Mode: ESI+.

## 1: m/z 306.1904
70.0654|423 <C4H8N+>; 86.0964|169 <C5H12N+>; 112.0869|139; 132.0656|174 <C5H10NO3+ (C9H18O3 lost)>; 144.0652|299 <C6H10NO3+ (C8H18O3 lost)>; 177.0500|172; 210.1485|258 <C12H20NO2+ (C2H8O4 lost)>; 228.1590|587 <C12H22NO3+ (C2H6O3 lost)>; 246.1696|660 <C12H24NO4+ (C2H4O2 lost)>; 249.1235|153; 252.1588|210 <C14H22NO3+ (3 H2O lost)>; 270.1696|138 <C14H24NO4+ (2 H2O lost)>; 288.1798|143 <C14H26NO5+ (H2O lost)>; 306.1902|999 <C14H28NO6+ precursor>
Likely formula C14H27NO6 ([M+H]+, ion C14H28NO6+). Retention 1.9 min.

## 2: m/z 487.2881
70.0654|251 <C4H8N+>; 72.0810|167 <C4H10N+>; 84.0444|83 <C4H6NO+>; 84.0809|77 <C5H10N+>; 86.0964|999 <C5H12N+>; 87.0553|91 <C3H7N2O+>; 133.0606|376 <C4H9N2O3+>; 143.1178|252 <C7H15N2O+>; 157.1333|259 <C8H17N2O+>; 185.1282|184 <C9H17N2O2+>; 242.1497|261 <C11H20N3O3+>; 246.1434|134; 327.2375|96; 353.1029|77
Likely formula C21H38N6O7 ([M+H]+, ion C21H39N6O7+). Retention 1.9 min.

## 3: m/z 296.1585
70.0653|37 <C4H8N+>; 72.0809|35 <C4H10N+>; 84.0808|60 <C5H10N+>; 86.0963|57 <C5H12N+>; 110.0709|45 <C5H8N3+ (C9H14O4 lost)>; 120.0807|35 <C8H10N+ (C6H12N2O4 lost)>; 123.0550|41 <C6H7N2O+ (C8H15NO3 lost)>; 126.0218|63; 162.1025|132 <C9H12N3+ (C5H10O4 lost)>; 232.9276|117; 250.9384|51; 260.0938|48; 278.1045|36; 296.1588|999 <C14H22N3O4+ precursor>
Tentative composition C14H22N3O4+. A better scan would help confirm this. Retention 1.9 min.
Candidates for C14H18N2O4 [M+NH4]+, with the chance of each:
tyrosyl-proline, NC(Cc1ccc(O)cc1)C(=O)N1CCCC1C(=O)O: 0.12
prolyltyrosine, O=C(O)C(Cc1ccc(O)cc1)NC(=O)C1CCCN1: 0.04
none of these: 0.84

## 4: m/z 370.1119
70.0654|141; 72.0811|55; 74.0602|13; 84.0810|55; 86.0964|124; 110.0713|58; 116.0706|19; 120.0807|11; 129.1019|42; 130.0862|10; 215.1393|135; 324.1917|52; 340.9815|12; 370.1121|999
By mass alone: 120.0807 C8H10N+, 116.0706 C5H10NO2+, 86.0964 C5H12N+, 84.0810 C5H10N+, 74.0602 C3H8NO+, 72.0811 C4H10N+, 70.0654 C4H8N+. Commonly read as 86.0964 (leucine or isoleucine immonium), 84.0810 (lysine or pipecolate immonium), 70.0654 (proline immonium), though other structures fit. Retention 1.8 min.

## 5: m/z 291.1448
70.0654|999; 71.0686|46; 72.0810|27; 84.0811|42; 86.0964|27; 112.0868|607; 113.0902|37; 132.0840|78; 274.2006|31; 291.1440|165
Formula candidates: C14H19N4O3+ 0.68. The first would be C14H18N4O3 as [M+H]+. Under C14H19N4O3+: peaks explained: 112.0868 C5H10N3+, 84.0811 C5H10N+, 70.0654 C4H8N+. Retention 1.9 min.

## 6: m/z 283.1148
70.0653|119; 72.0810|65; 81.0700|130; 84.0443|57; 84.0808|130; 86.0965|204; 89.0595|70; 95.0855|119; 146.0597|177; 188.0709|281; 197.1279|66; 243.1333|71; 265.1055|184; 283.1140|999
Precursor loses H2O to 265.1055. By mass alone: 95.0855 C7H11+, 89.0595 C4H9O2+, 86.0965 C5H12N+, 84.0808 C5H10N+, 84.0443 C4H6NO+, 81.0700 C6H9+, 72.0810 C4H10N+, 70.0653 C4H8N+. Commonly read as 89.0595 (polyethylene glycol unit), 86.0965 (leucine or isoleucine immonium), 84.0808 (lysine or pipecolate immonium), though other structures fit. Retention 2.0 min.

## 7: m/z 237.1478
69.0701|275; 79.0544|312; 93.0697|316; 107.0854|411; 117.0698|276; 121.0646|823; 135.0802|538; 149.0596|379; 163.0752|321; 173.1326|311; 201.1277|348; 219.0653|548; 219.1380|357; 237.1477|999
Precursor loses H2O to 219.1380, 2 H2O to 201.1277, CH2O2 + H2O to 173.1326. By mass alone: 173.1326 C13H17+, 117.0698 C9H9+, 107.0854 C8H11+, 93.0697 C7H9+, 79.0544 C6H7+, 69.0701 C5H9+. Retention 1.9 min.

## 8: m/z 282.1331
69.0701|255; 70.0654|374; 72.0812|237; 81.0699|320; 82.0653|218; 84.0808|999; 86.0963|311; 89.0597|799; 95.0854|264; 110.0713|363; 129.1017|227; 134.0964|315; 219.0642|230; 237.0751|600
Precursor loses C2H7N to 237.0751. Formula candidates: C14H20NO5+ 0.54. Under C14H20NO5+: peaks explained: 237.0751 C12H13O5+, 219.0642 C12H11O4+, 134.0964 C9H12N+, 95.0854 C7H11+, 89.0597 C4H9O2+, 86.0963 C5H12N+, 84.0808 C5H10N+, 82.0653 C5H8N+, 81.0699 C6H9+, 72.0812 C4H10N+, 70.0654 C4H8N+, 69.0701 C5H9+. Retention 1.9 min.

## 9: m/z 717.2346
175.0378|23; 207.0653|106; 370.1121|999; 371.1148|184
Formula candidates: C33H42NaO16+ 0.18; C35H41O16+ 0.17. Retention 1.8 min.

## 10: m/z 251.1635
81.0699|490 <C6H9+ (C9H14O3 lost)>; 93.0698|389 <C7H9+ (C8H14O3 lost)>; 95.0854|522 <C7H11+ (C8H12O3 lost)>; 105.0698|317 <C8H9+ (C7H14O3 lost)>; 107.0854|445 <C8H11+ (C7H12O3 lost)>; 119.0854|244 <C9H11+ (C6H12O3 lost)>; 133.1010|482 <C10H13+ (C5H10O3 lost)>; 145.1010|288 <C11H13+ (C4H10O3 lost)>; 147.1166|242 <C11H15+ (C4H8O3 lost)>; 173.1323|394 <C13H17+ (C2H6O3 lost)>; 193.1221|321 <C12H17O2+ (C3H6O lost)>; 205.1586|426 <C14H21O+ (CH2O2 lost)>; 233.1532|578 <C15H21O2+ (H2O lost)>; 251.1636|999 <C15H23O3+ precursor>
Likely formula C15H22O3 ([M+H]+, ion C15H23O3+). Retention 2.0 min.

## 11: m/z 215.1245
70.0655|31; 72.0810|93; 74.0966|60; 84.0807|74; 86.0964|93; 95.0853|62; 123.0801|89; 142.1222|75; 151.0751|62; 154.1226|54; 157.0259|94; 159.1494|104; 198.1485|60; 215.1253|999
Unassigned. Retention 1.9 min.

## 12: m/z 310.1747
70.0654|187 <C4H8N+>; 72.0811|121 <C4H10N+>; 84.0808|251 <C5H10N+>; 86.0964|248 <C5H12N+>; 100.0756|977 <C5H10NO+>; 110.0709|123 <C5H8N3+>; 120.0808|111 <C8H10N+ (C5H15N2NaO4 lost)>; 129.1020|159 <C6H13N2O+ (C7H12NNaO3 lost)>; 156.0765|115 <C6H10N3O2+ (C7H15NaO2 lost)>; 177.0544|558; 197.0896|245 <C7H14N2NaO3+ (C6H11NO lost)>; 264.1676|192 <C12H23N3NaO2+ (CH2O2 lost)>; 265.1767|188; 310.1739|999 <C13H25N3NaO4+ precursor>
Tentative composition C13H25N3NaO4+. Retention 1.8 min.

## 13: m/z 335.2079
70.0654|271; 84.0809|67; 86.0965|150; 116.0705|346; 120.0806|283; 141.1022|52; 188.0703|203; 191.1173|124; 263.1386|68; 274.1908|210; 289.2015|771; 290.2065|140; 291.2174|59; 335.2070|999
Precursor loses CH2O2 to 289.2015. By mass alone: 120.0806 C8H10N+, 116.0705 C5H10NO2+, 86.0965 C5H12N+, 84.0809 C5H10N+, 70.0654 C4H8N+. Commonly read as 120.0806 (phenylalanine immonium), 86.0965 (leucine or isoleucine immonium), 70.0654 (proline immonium), though other structures fit. Formula candidates: C17H27N4O3+ 0.34. Retention 1.9 min.

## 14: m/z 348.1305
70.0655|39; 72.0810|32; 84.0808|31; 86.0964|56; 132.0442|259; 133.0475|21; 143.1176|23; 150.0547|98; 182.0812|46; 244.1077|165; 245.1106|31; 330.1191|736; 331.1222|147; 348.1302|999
Precursor loses H2O to 330.1191. By mass alone: 86.0964 C5H12N+, 70.0655 C4H8N+. Retention 1.8 min.

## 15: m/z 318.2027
60.0449|96 <C2H6NO+>; 70.0654|108 <C4H8N+>; 72.0810|259 <C4H10N+>; 84.0809|218 <C5H10N+>; 85.0396|133 <C3H5N2O+>; 86.0964|269 <C5H12N+>; 87.0552|97 <C3H7N2O+>; 114.0909|101 <C6H12NO+>; 129.1023|109 <C6H13N2O+ (C8H15NO4 lost)>; 132.0289|92 <C4H6NO4+ (C10H22N2O lost)>; 148.1120|96 <C10H14N+ (C4H14N2O5 lost)>; 159.1128|999 <C7H15N2O2+ (C7H13NO3 lost)>; 173.1284|271 <C8H17N2O2+ (C6H11NO3 lost)>; 187.1077|270 <C8H15N2O3+ (C6H13NO2 lost)>
[M+H]+ of C14H27N3O5; a weak lead is Ser-Val-Leu, CC(C)CC(NC(=O)C(NC(=O)C(N)CO)C(C)C)C(=O)O or something close to it. Class: Carboxylic acids and derivatives. Retention 1.8 min.
Candidates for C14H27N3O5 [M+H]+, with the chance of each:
Ser-Val-Ile, CCC(C)C(NC(=O)C(NC(=O)C(N)CO)C(C)C)C(=O)O: 0.20
Ser-Val-Leu, CC(C)CC(NC(=O)C(NC(=O)C(N)CO)C(C)C)C(=O)O: 0.15
Ser-Leu-Val, CC(C)CC(NC(=O)C(N)CO)C(=O)NC(C(=O)O)C(C)C: 0.07
none of these: 0.58

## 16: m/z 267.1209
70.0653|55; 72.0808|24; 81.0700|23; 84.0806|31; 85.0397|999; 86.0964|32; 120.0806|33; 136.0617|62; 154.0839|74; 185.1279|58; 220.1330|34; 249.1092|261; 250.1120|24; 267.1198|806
Tentative composition C12H20NaO5+. Another ion of the same compound would help confirm this. Retention 1.8 min.

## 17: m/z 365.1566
70.0654|75 <C4H8N+>; 72.0811|27; 84.0808|22; 86.0964|92 <C5H12N+>; 120.0809|24; 132.0444|95 <C8H6NO+>; 157.1335|43 <C8H17N2O+>; 159.1124|24; 244.1079|102 <C13H14N3O2+ (C2H7N3O3 lost)>; 330.1191|782 <C15H16N5O4+ (H2O + NH3 lost)>; 331.1219|154; 348.1302|999 <C15H18N5O5+ (NH3 lost)>; 349.1330|220
Tentative composition C15H21N6O5+. Retention 1.8 min.

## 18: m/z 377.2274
70.0653|999 <C4H8N+>; 84.0809|138 <C5H10N+>; 86.0964|507 <C5H12N+>; 120.0807|251 <C8H10N+>; 164.1068|323 <C10H14NO+>; 185.0921|375 <C8H13N2O3+ (C9H20O4 lost)>; 200.1276|492 <C10H18NO3+ (C7H15NO4 lost)>; 201.1223|241 <C9H17N2O3+ (C8H16O4 lost)>; 213.0869|148; 263.1384|348 <C14H19N2O3+ (C3H14O4 lost)>; 295.0956|384; 323.1956|960 <C17H27N2O4+ (3 H2O lost)>; 324.2010|182; 330.1343|181
Likely formula C17H32N2O7 ([M+H]+, ion C17H33N2O7+). Retention 1.9 min.

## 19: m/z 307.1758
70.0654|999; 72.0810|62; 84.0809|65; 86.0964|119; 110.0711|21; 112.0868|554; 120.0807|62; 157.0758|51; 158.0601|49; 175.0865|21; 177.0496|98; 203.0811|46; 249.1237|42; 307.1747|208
By mass alone: 120.0807 C8H10N+, 86.0964 C5H12N+, 84.0809 C5H10N+, 72.0810 C4H10N+, 70.0654 C4H8N+. Commonly read as 70.0654 (proline immonium), though other structures fit. Formula candidates: C15H23N4O3+ 0.16. Retention 1.8 min.

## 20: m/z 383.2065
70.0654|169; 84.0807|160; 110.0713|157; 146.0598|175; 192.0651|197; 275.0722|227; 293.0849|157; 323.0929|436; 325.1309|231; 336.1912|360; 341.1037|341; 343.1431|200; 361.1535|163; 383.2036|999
By mass alone: 84.0807 C5H10N+, 70.0654 C4H8N+. Commonly read as 84.0807 (lysine or pipecolate immonium), 70.0654 (proline immonium), though other structures fit. Retention 2.0 min.

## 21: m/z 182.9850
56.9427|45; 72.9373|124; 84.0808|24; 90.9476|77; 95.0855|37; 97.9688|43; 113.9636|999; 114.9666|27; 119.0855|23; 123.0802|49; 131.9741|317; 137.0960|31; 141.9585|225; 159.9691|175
Reads as inorganic or metal-containing ion. Retention 1.9 min.

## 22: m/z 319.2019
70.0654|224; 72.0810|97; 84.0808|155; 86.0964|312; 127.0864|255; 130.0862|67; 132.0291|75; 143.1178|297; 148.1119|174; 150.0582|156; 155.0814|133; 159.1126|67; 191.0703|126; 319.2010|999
By mass alone: 148.1119 C10H14N+, 86.0964 C5H12N+, 84.0808 C5H10N+, 72.0810 C4H10N+, 70.0654 C4H8N+. Commonly read as 86.0964 (leucine or isoleucine immonium), 84.0808 (lysine or pipecolate immonium), 70.0654 (proline immonium), though other structures fit. Formula candidates: C18H27N2O3+ 0.18. Retention 1.9 min.

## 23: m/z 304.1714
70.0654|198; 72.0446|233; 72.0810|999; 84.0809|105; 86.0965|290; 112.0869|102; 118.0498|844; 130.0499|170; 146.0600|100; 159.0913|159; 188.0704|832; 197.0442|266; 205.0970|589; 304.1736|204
By mass alone: 130.0499 C5H8NO3+, 118.0498 C4H8NO3+, 86.0965 C5H12N+, 84.0809 C5H10N+, 72.0810 C4H10N+, 72.0446 C3H6NO+, 70.0654 C4H8N+. Commonly read as 86.0965 (leucine or isoleucine immonium), 70.0654 (proline immonium), though other structures fit. Retention 1.9 min.

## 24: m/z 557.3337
84.0808|73 <C5H10N+>; 98.0963|77 <C6H12N+>; 112.1120|349 <C7H14N+>; 129.1384|293 <C7H17N2+>; 151.0751|86 <C9H11O2+>; 155.1178|77 <C8H15N2O+>; 191.0700|999 <C11H11O3+>; 192.0735|123; 248.1275|199 <C14H18NO3+>; 293.1851|59 <C16H25N2O3+>; 319.2014|57 <C18H27N2O3+>; 378.2382|76 <C20H32N3O4+ (C10H13NO2 lost)>; 393.2464|117 <C20H33N4O4+ (C10H12O2 lost)>; 557.3329|551 <C30H45N4O6+ precursor>
Tentative composition C30H45N4O6+. Retention 1.9 min.

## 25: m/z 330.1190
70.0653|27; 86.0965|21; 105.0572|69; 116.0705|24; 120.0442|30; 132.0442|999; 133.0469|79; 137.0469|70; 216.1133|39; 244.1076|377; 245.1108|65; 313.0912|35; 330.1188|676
Formula candidates: C11H22N3NaO5P+ 0.24. Retention 1.8 min.

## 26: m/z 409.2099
56.0501|118 <C3H6N+>; 70.0654|332 <C4H8N+>; 72.0811|969 <C4H10N+>; 84.0444|177 <C4H6NO+>; 84.0809|361 <C5H10N+>; 86.0965|999 <C5H12N+>; 120.0807|464 <C8H10N+>; 129.1019|200 <C6H13N2O+>; 136.0755|175 <C8H10NO+>; 148.0601|194 <C5H10NO4+>; 182.0811|127 <C9H12NO3+>; 200.1389|132 <C9H18N3O2+>; 201.1236|367 <C9H17N2O3+>; 233.1643|138 <C14H21N2O+ (C5H8N2O5 lost)>
Likely formula C19H28N4O6 ([M+H]+, ion C19H29N4O6+). Class: Polypeptides. A better scan would help confirm this. Retention 1.8 min.
Candidates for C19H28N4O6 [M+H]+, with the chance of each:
Asn-Tyr-Ile, CCC(C)C(NC(=O)C(Cc1ccc(O)cc1)NC(=O)C(N)CC(N)=O)C(=O)O: 0.09
Asn-Tyr-Leu, CC(C)CC(NC(=O)C(Cc1ccc(O)cc1)NC(=O)C(N)CC(N)=O)C(=O)O: 0.06
none of these: 0.85

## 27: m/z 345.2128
70.0654|58 <C4H8N+>; 72.0810|999 <C4H10N+>; 86.0965|269 <C5H12N+>; 89.0597|384 <C4H9O2+>; 133.0858|216 <C6H13O3+>; 169.0973|105 <C8H13N2O2+ (C7H16N2O3 lost)>; 186.1241|60 <C8H16N3O2+ (C7H13NO3 lost)>; 187.1075|166 <C8H15N2O3+ (C7H14N2O2 lost)>; 197.0917|74 <C9H13N2O3+ (C6H16N2O2 lost)>; 212.0916|67 <C10H14NO4+ (C5H15N3O lost)>; 214.1185|229 <C9H16N3O3+ (C6H13NO2 lost)>; 229.1184|91 <C10H17N2O4+ (C5H12N2O lost)>; 246.1449|95 <C10H20N3O4+ (C5H9NO lost)>; 327.2007|102 <C15H27N4O4+ (H2O lost)>
Likely formula C15H28N4O5 ([M+H]+, ion C15H29N4O5+). Retention 1.8 min.
Candidates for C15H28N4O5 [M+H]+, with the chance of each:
Val-Asn-Ile, CCC(C)C(NC(=O)C(CC(N)=O)NC(=O)C(N)C(C)C)C(=O)O: 0.19
Val-Asn-Leu, CC(C)CC(NC(=O)C(CC(N)=O)NC(=O)C(N)C(C)C)C(=O)O: 0.05
none of these: 0.76

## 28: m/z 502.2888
70.0653|292 <C4H8N+>; 72.0809|250 <C4H10N+>; 84.0806|91 <C5H10N+>; 86.0964|999 <C5H12N+>; 116.0704|507 <C5H10NO2+>; 129.1021|44 <C6H13N2O+>; 159.1127|366 <C7H15N2O2+>; 173.1286|45 <C8H17N2O2+>; 187.1077|276 <C8H15N2O3+>; 201.1228|150 <C9H17N2O3+>; 203.1024|447 <C8H15N2O4+>; 242.1491|82 <C11H20N3O3+>; 243.1330|79 <C11H19N2O4+>; 300.1913|97 <C14H26N3O4+>
Likely formula C22H39N5O8 ([M+H]+, ion C22H40N5O8+). A better scan would help confirm this. Retention 2.0 min.

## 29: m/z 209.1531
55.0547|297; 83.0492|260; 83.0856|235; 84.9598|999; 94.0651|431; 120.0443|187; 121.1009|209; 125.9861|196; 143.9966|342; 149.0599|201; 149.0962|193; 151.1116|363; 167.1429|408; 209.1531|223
Tentative composition C13H21O2+. Some main peaks are unassigned, so the spectrum may be mixed. Retention 1.8 min.

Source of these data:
Organism or sample type: Mus musculus
Instrument: Q Exactive
Sample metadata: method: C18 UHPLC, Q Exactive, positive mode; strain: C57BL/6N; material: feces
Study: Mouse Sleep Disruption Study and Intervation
